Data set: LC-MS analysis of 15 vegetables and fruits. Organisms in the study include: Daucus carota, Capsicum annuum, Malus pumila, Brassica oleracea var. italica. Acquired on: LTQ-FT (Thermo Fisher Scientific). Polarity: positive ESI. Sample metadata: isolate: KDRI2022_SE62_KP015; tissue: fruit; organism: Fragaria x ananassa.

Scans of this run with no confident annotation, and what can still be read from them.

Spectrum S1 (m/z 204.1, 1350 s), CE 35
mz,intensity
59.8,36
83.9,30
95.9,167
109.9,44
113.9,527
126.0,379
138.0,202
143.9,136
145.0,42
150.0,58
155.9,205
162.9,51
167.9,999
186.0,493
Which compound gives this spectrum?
Best ion formula, uncertain: C8H14NO5+. This spectrum alone may not be enough to confirm it.

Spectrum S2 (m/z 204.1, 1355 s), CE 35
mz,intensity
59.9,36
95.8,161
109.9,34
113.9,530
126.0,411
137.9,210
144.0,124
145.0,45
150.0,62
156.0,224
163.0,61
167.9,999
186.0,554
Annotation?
Best ion formula, uncertain: C8H14NO5+. This spectrum alone may not be enough to confirm it.

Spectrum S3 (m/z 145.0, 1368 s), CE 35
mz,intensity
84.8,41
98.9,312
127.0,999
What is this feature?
Best ion formula, uncertain: C6H9O4+. This spectrum alone may not be enough to confirm it.

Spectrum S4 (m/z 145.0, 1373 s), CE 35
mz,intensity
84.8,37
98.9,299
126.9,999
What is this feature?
Best ion formula, uncertain: C6H9O4+. This spectrum alone may not be enough to confirm it.

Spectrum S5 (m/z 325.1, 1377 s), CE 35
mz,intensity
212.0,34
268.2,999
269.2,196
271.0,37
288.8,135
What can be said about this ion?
Best ion formula, uncertain: C12H21O10+. This spectrum alone may not be enough to confirm it.

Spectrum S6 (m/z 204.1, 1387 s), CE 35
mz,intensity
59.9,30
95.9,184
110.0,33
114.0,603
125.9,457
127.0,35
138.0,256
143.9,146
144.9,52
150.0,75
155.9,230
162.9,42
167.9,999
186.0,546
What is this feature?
Best ion formula, uncertain: C8H14NO5+. This spectrum alone may not be enough to confirm it.

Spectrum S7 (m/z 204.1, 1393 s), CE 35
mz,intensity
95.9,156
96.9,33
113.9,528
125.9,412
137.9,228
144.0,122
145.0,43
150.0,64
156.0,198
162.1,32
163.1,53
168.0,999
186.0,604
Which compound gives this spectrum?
Best ion formula, uncertain: C8H14NO5+. This spectrum alone may not be enough to confirm it.

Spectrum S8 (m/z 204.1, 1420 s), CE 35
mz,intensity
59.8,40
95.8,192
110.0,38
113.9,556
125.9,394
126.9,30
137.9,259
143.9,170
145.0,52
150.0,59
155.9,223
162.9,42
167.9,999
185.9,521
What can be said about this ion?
Best ion formula, uncertain: C8H14NO5+. This spectrum alone may not be enough to confirm it.

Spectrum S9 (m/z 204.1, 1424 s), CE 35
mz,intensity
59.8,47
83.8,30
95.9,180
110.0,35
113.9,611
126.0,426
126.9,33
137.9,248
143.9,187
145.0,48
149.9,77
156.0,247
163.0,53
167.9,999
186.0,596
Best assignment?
Best ion formula, uncertain: C8H14NO5+. This spectrum alone may not be enough to confirm it.

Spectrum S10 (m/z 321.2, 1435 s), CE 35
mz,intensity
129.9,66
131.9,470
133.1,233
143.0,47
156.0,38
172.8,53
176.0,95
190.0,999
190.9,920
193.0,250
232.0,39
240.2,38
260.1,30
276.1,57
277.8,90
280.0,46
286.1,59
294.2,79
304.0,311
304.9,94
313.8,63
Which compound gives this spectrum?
Best ion formula, uncertain: C13H25N2O7+. This spectrum alone may not be enough to confirm it.

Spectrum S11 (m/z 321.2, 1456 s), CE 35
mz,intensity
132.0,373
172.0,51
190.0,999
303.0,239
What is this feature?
Best ion formula, uncertain: C13H25N2O7+. This spectrum alone may not be enough to confirm it.

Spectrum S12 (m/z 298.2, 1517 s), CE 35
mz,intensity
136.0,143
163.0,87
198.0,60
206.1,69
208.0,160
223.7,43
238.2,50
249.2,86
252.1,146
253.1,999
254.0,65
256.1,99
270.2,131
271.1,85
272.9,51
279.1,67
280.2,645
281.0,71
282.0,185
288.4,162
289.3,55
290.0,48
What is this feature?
Best ion formula, uncertain: C12H28NO7+. This spectrum alone may not be enough to confirm it.

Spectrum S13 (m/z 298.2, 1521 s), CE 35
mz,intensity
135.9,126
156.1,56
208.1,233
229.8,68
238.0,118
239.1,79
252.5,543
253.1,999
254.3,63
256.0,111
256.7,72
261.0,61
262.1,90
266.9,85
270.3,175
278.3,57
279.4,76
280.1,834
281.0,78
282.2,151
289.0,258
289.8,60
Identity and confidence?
Best ion formula, uncertain: C12H28NO7+. This spectrum alone may not be enough to confirm it.

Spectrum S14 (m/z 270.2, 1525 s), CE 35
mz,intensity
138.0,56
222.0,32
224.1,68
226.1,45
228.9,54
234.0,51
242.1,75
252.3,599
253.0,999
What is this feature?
Best ion formula, uncertain: C10H24NO7+. This spectrum alone may not be enough to confirm it.

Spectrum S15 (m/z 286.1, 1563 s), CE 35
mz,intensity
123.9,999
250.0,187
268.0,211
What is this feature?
Best ion formula, uncertain: C12H16NO7+. This spectrum alone may not be enough to confirm it.

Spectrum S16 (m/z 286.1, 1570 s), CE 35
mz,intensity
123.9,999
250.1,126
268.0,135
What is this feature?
Best ion formula, uncertain: C12H16NO7+. This spectrum alone may not be enough to confirm it.

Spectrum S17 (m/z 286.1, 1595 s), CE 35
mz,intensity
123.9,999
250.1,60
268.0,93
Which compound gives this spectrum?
Best ion formula, uncertain: C12H16NO7+. This spectrum alone may not be enough to confirm it.

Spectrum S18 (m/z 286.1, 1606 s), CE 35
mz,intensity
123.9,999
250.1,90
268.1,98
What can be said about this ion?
Best ion formula, uncertain: C12H16NO7+. This spectrum alone may not be enough to confirm it.

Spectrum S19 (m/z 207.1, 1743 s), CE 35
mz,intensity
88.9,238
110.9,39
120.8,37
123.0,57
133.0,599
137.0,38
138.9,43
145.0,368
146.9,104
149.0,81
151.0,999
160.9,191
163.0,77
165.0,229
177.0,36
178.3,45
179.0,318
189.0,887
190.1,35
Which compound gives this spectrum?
Best ion formula, uncertain: C11H15N2O2+. This spectrum alone may not be enough to confirm it.

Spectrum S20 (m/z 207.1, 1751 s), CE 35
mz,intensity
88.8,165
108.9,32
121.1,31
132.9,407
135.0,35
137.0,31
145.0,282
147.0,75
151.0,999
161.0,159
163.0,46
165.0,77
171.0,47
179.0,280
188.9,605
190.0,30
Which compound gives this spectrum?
Best ion formula, uncertain: C11H15N2O2+. This spectrum alone may not be enough to confirm it.

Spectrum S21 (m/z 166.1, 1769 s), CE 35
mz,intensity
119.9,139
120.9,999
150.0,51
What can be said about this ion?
Best ion formula, uncertain: C9H12NO2+. This spectrum alone may not be enough to confirm it.

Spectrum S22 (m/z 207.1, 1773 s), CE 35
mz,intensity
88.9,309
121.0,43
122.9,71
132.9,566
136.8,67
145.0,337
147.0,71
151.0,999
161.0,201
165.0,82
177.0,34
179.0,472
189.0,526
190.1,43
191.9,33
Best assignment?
Best ion formula, uncertain: C11H15N2O2+. This spectrum alone may not be enough to confirm it.
